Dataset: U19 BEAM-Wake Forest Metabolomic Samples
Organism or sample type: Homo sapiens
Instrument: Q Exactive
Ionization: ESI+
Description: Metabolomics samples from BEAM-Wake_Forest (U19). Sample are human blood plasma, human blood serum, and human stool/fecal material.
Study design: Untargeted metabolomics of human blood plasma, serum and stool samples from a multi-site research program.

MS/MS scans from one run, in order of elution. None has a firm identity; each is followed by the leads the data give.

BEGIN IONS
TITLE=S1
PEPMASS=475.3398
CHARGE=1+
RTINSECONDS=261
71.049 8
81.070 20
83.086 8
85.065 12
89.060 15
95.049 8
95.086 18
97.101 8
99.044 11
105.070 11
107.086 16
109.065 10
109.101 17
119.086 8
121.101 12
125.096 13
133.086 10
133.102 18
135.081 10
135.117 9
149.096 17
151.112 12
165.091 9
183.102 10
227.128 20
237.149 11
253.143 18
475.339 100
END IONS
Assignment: Ion formula probably C27H48NaO5+. This ion alone may not settle the call.
Annotated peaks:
  71.049 C4H7O+
  81.070 C6H9+
  83.086 C6H11+
  85.065 C5H9O+
  95.049 C6H7O+
  95.086 C7H11+
  97.101 C7H13+
  99.044 C5H7O2+
  105.070 C8H9+
  107.086 C8H11+
  109.065 C7H9O+
  109.101 C8H13+
  119.086 C9H11+
  121.101 C9H13+
  125.096 C8H13O+
  133.102 C10H13+
  135.081 C9H11O+
  135.117 C10H15+
  149.096 C10H13O+
  151.112 C10H15O+
  165.091 C10H13O2+
  183.102 C10H15O3+
  227.128 C12H19O4+
  237.149 C14H21O3+
  253.143 C14H21O4+
  475.339 C27H48NaO5+ (precursor)

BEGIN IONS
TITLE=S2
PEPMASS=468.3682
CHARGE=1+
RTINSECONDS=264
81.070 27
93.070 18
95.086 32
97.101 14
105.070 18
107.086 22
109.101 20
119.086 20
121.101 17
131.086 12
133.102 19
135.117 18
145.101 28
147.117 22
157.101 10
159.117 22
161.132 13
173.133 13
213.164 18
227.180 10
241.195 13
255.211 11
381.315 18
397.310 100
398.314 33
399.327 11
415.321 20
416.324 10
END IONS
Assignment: Likely trihydroxycholestanoic acid, CC(CCCC(C)C1CCC2C3C(O)CC4CC(O)CCC4(C)C3CC(O)C12C)C(=O)O (C27H46O5, [M+NH4]+). Likely class: Steroids and steroid derivatives.
Candidates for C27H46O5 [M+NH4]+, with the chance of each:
  trihydroxycholestanoic acid, CC(CCCC(C)C1CCC2C3C(O)CC4CC(O)CCC4(C)C3CC(O)C12C)C(=O)O: 0.75
  CC(CCCC(C)C1CC(O)C2C3C(O)CC4CC(O)CCC4(C)C3CCC12C)C(=O)O: 0.03
  none of these: 0.22
Annotated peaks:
  81.070 C6H9+
  93.070 C7H9+
  95.086 C7H11+
  97.101 C7H13+
  105.070 C8H9+
  107.086 C8H11+
  109.101 C8H13+
  119.086 C9H11+
  121.101 C9H13+
  131.086 C10H11+
  133.102 C10H13+
  135.117 C10H15+
  145.101 C11H13+
  147.117 C11H15+
  157.101 C12H13+
  159.117 C12H15+
  161.132 C12H17+
  173.133 C13H17+
  213.164 C16H21+
  227.180 C17H23+
  241.195 C18H25+
  255.211 C19H27+
  397.310 C27H41O2+ loss of H9NO3
  415.321 C27H43O3+ loss of 2 H2O + NH3

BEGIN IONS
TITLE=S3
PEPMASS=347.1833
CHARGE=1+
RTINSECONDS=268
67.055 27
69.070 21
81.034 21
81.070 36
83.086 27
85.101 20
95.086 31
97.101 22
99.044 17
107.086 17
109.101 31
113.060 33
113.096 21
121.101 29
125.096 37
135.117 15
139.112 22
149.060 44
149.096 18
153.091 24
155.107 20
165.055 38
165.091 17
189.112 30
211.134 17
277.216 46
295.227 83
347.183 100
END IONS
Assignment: Ion formula probably C18H28NaO5+. This ion alone may not settle the call.
Annotated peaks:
  67.055 C5H7+
  69.070 C5H9+
  81.034 C5H5O+
  81.070 C6H9+
  83.086 C6H11+
  85.101 C6H13+
  95.086 C7H11+
  97.101 C7H13+
  99.044 C5H7O2+
  107.086 C8H11+
  109.101 C8H13+
  113.060 C6H9O2+
  113.096 C7H13O+
  121.101 C9H13+
  125.096 C8H13O+
  135.117 C10H15+
  139.112 C9H15O+
  149.060 C9H9O2+
  149.096 C10H13O+
  153.091 C9H13O2+
  155.107 C9H15O2+
  165.055 C9H9O3+
  165.091 C10H13O2+
  189.112 C9H17O4+
  211.134 C12H19O3+
  347.183 C18H28NaO5+ (precursor)

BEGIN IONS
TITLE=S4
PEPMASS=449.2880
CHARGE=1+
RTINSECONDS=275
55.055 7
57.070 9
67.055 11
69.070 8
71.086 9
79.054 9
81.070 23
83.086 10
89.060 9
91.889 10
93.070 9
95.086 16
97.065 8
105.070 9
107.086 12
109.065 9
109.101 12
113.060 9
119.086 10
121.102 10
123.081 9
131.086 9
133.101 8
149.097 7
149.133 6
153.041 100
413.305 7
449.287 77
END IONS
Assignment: Small ions: 149.133 C11H17+, 149.097 C10H13O+, 133.101 C10H13+, 131.086 C10H11+, 123.081 C8H11O+, 121.102 C9H13+, 119.086 C9H11+, 113.060 C6H9O2+, 109.101 C8H13+, 109.065 C7H9O+, 107.086 C8H11+, 105.070 C8H9+, 97.065 C6H9O+, 95.086 C7H11+, 93.070 C7H9+, 89.060 C4H9O2+, 83.086 C6H11+, 81.070 C6H9+, 79.054 C6H7+, 71.086 C5H11+, 69.070 C5H9+, 67.055 C5H7+, 57.070 C4H9+, 55.055 C4H7+. No formula scored well. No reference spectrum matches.

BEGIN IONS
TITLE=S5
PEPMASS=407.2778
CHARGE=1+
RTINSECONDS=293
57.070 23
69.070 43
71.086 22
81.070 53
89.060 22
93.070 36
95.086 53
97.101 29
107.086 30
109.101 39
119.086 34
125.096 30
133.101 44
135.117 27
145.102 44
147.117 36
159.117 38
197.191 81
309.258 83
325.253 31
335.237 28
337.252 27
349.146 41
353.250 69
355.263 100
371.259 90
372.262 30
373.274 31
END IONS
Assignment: Small ions: 159.117 C12H15+, 147.117 C11H15+, 145.102 C11H13+, 135.117 C10H15+, 133.101 C10H13+, 125.096 C8H13O+, 119.086 C9H11+, 109.101 C8H13+, 107.086 C8H11+, 97.101 C7H13+, 95.086 C7H11+, 93.070 C7H9+, 89.060 C4H9O2+, 81.070 C6H9+, 71.086 C5H11+, 69.070 C5H9+, 57.070 C4H9+. Often a marker: 89.060 (polyethylene glycol unit); isomers are possible. Ranked ion formulas (unconfirmed): C24H39O5+ (score 0.26, explains 85%). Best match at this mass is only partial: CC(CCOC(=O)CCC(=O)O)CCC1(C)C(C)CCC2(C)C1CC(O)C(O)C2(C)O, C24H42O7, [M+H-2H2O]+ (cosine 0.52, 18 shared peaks).

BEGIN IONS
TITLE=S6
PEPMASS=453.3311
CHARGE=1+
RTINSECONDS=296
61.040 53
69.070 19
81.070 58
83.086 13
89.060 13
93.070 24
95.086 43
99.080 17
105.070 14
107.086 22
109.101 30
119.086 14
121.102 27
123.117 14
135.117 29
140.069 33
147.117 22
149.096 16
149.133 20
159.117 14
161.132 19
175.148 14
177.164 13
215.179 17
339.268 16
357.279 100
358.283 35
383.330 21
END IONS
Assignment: Ion formula probably C23H46N2NaO5+. This ion alone may not settle the call.
Annotated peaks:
  69.070 C5H9+
  81.070 C6H9+
  83.086 C6H11+
  93.070 C7H9+
  95.086 C7H11+
  99.080 C6H11O+
  105.070 C8H9+
  107.086 C8H11+
  109.101 C8H13+
  119.086 C9H11+
  121.102 C9H13+
  123.117 C9H15+
  135.117 C10H15+
  140.069 C5H11NNaO2+
  147.117 C11H15+
  149.096 C10H13O+
  149.133 C11H17+
  159.117 C12H15+
  161.132 C12H17+
  175.148 C13H19+
  177.164 C13H21+
  215.179 C16H23+

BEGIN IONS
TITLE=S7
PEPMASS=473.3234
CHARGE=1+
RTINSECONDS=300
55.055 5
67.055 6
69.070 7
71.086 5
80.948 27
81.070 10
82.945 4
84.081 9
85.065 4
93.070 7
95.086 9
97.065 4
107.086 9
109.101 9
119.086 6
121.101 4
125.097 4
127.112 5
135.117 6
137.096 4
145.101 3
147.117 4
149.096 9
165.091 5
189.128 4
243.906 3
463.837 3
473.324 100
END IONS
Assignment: Small ions: 149.096 C10H13O+, 147.117 C11H15+, 145.101 C11H13+, 137.096 C9H13O+, 135.117 C10H15+, 127.112 C8H15O+, 125.097 C8H13O+, 121.101 C9H13+, 119.086 C9H11+, 109.101 C8H13+, 107.086 C8H11+, 97.065 C6H9O+, 95.086 C7H11+, 93.070 C7H9+, 85.065 C5H9O+, 84.081 C5H10N+, 81.070 C6H9+, 71.086 C5H11+, 69.070 C5H9+, 67.055 C5H7+, 55.055 C4H7+. Often a marker: 84.081 (lysine or pipecolate immonium); isomers are possible. No formula scored well. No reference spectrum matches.

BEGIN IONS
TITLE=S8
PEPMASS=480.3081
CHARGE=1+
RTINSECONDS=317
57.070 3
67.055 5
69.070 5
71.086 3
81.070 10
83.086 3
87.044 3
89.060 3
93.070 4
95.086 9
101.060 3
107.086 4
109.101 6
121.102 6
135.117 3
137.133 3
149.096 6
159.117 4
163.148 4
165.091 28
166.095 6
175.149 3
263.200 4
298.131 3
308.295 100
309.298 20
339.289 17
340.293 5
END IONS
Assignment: Likely formula C23H46NO7P ([M+H]+, ion C23H47NO7P+). Likely class: Glycerophospholipids.
Annotated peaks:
  67.055 C5H7+
  69.070 C5H9+
  81.070 C6H9+
  95.086 C7H11+
  107.086 C8H11+
  109.101 C8H13+
  121.102 C9H13+
  149.096 C10H13O+
  165.091 C10H13O2+
  308.295 C20H38NO+
  339.289 C21H39O3+

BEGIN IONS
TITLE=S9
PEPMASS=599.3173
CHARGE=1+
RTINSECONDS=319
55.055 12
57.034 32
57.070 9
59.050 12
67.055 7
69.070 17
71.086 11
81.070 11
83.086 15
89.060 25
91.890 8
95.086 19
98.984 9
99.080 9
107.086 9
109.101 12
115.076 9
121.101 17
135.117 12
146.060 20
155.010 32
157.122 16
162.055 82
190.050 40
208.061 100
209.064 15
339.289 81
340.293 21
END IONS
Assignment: Small ions: 157.122 C9H17O2+, 135.117 C10H15+, 121.101 C9H13+, 115.076 C6H11O2+, 109.101 C8H13+, 107.086 C8H11+, 99.080 C6H11O+, 95.086 C7H11+, 89.060 C4H9O2+, 83.086 C6H11+, 81.070 C6H9+, 71.086 C5H11+, 69.070 C5H9+, 67.055 C5H7+, 59.050 C3H7O+, 57.070 C4H9+, 57.034 C3H5O+, 55.055 C4H7+. Often a marker: 89.060 (polyethylene glycol unit); isomers are possible. No formula scored well. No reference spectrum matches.

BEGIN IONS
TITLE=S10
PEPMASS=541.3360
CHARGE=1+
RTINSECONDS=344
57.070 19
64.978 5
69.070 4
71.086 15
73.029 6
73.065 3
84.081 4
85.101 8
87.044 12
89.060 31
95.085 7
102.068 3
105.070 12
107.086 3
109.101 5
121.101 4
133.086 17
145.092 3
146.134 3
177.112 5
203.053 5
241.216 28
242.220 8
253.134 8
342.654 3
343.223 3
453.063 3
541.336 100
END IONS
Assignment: Small ions: 133.086 C6H13O3+, 121.101 C9H13+, 109.101 C8H13+, 107.086 C8H11+, 105.070 C8H9+, 95.085 C7H11+, 89.060 C4H9O2+, 87.044 C4H7O2+, 85.101 C6H13+, 84.081 C5H10N+, 73.065 C4H9O+, 73.029 C3H5O2+, 71.086 C5H11+, 69.070 C5H9+, 57.070 C4H9+. Often a marker: 133.086 (polyethylene glycol unit), 89.060 (polyethylene glycol unit); isomers are possible. No formula scored well. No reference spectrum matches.

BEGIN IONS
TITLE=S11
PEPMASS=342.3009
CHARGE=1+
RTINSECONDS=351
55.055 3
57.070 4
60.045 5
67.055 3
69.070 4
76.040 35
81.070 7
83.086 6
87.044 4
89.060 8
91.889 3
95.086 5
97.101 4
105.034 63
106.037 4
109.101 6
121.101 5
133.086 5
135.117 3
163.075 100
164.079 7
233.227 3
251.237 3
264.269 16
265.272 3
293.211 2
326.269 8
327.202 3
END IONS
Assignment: Ion formula C20H40NO3+; adduct and structure open.
Annotated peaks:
  60.045 C2H6NO+
  69.070 C5H9+
  76.040 C2H6NO2+
  81.070 C6H9+
  83.086 C6H11+
  95.086 C7H11+
  97.101 C7H13+
  105.034 C7H5O+
  109.101 C8H13+
  121.101 C9H13+
  264.269 C18H34N+ loss of C2H6O3
  326.269 C19H36NO3+ loss of CH4

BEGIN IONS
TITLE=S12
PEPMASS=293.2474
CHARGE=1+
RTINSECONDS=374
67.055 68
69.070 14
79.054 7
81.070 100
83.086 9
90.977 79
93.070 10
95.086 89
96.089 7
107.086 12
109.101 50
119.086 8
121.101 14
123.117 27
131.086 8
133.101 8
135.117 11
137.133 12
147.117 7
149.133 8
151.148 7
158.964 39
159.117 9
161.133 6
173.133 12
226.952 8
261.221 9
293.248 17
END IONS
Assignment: Tentatively the lipid FA 18:3 methyl ester (C19H32O2, [M+H]+).
Annotated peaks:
  67.055 C5H7+
  69.070 C5H9+
  79.054 C6H7+
  81.070 C6H9+
  83.086 C6H11+
  93.070 C7H9+
  95.086 C7H11+
  107.086 C8H11+
  109.101 C8H13+
  119.086 C9H11+
  121.101 C9H13+
  123.117 C9H15+
  131.086 C10H11+
  133.101 C10H13+
  135.117 C10H15+
  137.133 C10H17+
  147.117 C11H15+
  149.133 C11H17+
  151.148 C11H19+
  159.117 C12H15+
  161.133 C12H17+
  261.221 C18H29O+ loss of CH4O
  293.248 C19H33O2+ (precursor)

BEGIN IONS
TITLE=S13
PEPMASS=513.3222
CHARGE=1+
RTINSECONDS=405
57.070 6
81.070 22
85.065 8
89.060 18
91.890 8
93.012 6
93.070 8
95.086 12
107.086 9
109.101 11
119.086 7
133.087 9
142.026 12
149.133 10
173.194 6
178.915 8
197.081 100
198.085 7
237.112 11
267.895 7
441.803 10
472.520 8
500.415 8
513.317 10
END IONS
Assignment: Likely formula C31H44O6 ([M+H]+, ion C31H45O6+).
Annotated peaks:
  57.070 C4H9+
  81.070 C6H9+
  85.065 C5H9O+
  93.070 C7H9+
  95.086 C7H11+
  107.086 C8H11+
  109.101 C8H13+
  119.086 C9H11+
  142.026 C6H6O4+•
  149.133 C11H17+
  197.081 C10H13O4+
  237.112 C13H17O4+
  513.317 C31H45O6+ (precursor)

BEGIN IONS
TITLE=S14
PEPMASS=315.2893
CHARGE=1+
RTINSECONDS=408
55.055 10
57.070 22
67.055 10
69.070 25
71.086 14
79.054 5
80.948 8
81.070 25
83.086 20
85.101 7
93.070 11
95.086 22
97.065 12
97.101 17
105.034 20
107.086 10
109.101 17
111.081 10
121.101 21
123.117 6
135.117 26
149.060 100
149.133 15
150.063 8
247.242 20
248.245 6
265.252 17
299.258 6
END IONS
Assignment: Likely formula C19H38O3 ([M+H]+, ion C19H39O3+). Likely class: Fatty Acyls.
Candidates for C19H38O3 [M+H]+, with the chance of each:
  methyl 8-hydroxyoctadecanoate, CCCCCCCCCCC(O)CCCCCCC(=O)OC: 0.06
  methyl (9R)-9-hydroxyoctadecanoate, CCCCCCCCCC(O)CCCCCCCC(=O)OC: 0.04
  methyl 13-hydroxyoctadecanoate, CCCCCC(O)CCCCCCCCCCCC(=O)OC: 0.03
  Octadecanoic acid, 7-hydroxy-, methyl ester, CCCCCCCCCCCC(O)CCCCCC(=O)OC: 0.03
  none of these: 0.84
Annotated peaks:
  55.055 C4H7+
  57.070 C4H9+
  67.055 C5H7+
  69.070 C5H9+
  71.086 C5H11+
  79.054 C6H7+
  81.070 C6H9+
  83.086 C6H11+
  85.101 C6H13+
  93.070 C7H9+
  95.086 C7H11+
  97.065 C6H9O+
  97.101 C7H13+
  107.086 C8H11+
  109.101 C8H13+
  111.081 C7H11O+
  121.101 C9H13+
  123.117 C9H15+
  135.117 C10H15+
  149.133 C11H17+
  247.242 C18H31+ loss of CH8O3
  265.252 C18H33O+ loss of CH6O2
  299.258 C18H35O3+ loss of CH4

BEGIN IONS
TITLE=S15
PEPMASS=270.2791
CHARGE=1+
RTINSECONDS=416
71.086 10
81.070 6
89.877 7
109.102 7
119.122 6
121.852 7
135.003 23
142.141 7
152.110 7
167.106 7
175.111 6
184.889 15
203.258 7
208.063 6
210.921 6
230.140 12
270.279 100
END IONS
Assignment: Ion formula probably C17H36NO+. A better scan would help confirm this.

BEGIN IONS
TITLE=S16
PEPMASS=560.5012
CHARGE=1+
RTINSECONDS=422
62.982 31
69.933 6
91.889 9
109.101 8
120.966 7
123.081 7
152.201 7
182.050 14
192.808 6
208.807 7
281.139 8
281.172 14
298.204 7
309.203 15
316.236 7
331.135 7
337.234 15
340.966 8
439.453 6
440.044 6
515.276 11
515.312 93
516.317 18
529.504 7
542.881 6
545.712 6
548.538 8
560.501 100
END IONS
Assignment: Ion formula C34H67NNaO3+; adduct and structure open. This ion alone may not settle the call. Much of the strong signal is not assigned to this ion.

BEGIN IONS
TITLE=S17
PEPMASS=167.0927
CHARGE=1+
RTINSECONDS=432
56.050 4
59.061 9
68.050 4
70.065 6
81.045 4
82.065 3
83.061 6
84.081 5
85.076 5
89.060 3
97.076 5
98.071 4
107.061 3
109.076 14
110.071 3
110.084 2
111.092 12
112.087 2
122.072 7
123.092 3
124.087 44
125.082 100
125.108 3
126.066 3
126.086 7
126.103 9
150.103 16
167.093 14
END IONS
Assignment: Likely formula C7H10N4O ([M+H]+, ion C7H11N4O+). Likely class: Organonitrogen compounds.
Candidates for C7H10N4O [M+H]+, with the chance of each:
  CC(=O)Nc1nc(C)nc(C)n1 (in silico): 0.09
  CC(=O)Nc1nnc(C)c(C)n1 (in silico): 0.05
  N-(4-amino-2-methylpyrimidin-5-yl)acetamide, CC(=O)Nc1cnc(C)nc1N: 0.04
  none of these: 0.82
Annotated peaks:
  56.050 C3H6N+
  59.061 C2H7N2+
  70.065 C4H8N+ loss of C3H3N3O
  81.045 C4H5N2+ loss of C3H6N2O
  83.061 C4H7N2+ loss of C3H4N2O
  84.081 C5H10N+ loss of C2HN3O
  85.076 C4H9N2+ loss of C3H2N2O
  97.076 C5H9N2+ loss of C2H2N2O
  109.076 C6H9N2+ loss of CH2N2O
  111.092 C6H11N2+ loss of CN2O
  122.072 C6H8N3+ loss of CH3NO
  124.087 C6H10N3+ loss of HNCO
  125.082 C5H9N4+ loss of C2H2O
  167.093 C7H11N4O+ (precursor)

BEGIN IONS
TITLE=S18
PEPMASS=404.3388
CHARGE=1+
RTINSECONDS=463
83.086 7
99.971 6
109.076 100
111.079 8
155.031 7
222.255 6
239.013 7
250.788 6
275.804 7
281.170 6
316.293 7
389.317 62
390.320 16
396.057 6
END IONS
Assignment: Small ions: 109.076 C6H9N2+, 83.086 C6H11+. Ranked ion formulas (unconfirmed): C23H42N5O+ (score 0.17, explains 47%). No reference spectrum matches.

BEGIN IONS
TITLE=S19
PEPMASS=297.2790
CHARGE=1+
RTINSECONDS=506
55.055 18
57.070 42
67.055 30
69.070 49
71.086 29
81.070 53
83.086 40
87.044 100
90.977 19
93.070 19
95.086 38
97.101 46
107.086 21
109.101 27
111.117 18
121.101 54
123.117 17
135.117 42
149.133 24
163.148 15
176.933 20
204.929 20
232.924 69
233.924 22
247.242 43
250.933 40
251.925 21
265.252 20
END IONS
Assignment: Ion formula C19H37O2+; adduct and structure open. A better scan would help confirm this.
Annotated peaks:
  55.055 C4H7+
  57.070 C4H9+
  67.055 C5H7+
  69.070 C5H9+
  71.086 C5H11+
  81.070 C6H9+
  83.086 C6H11+
  87.044 C4H7O2+
  93.070 C7H9+
  95.086 C7H11+
  97.101 C7H13+
  107.086 C8H11+
  109.101 C8H13+
  111.117 C8H15+
  121.101 C9H13+
  123.117 C9H15+
  135.117 C10H15+
  149.133 C11H17+
  163.148 C12H19+
  247.242 C18H31+ loss of CH6O2
  265.252 C18H33O+ loss of CH4O
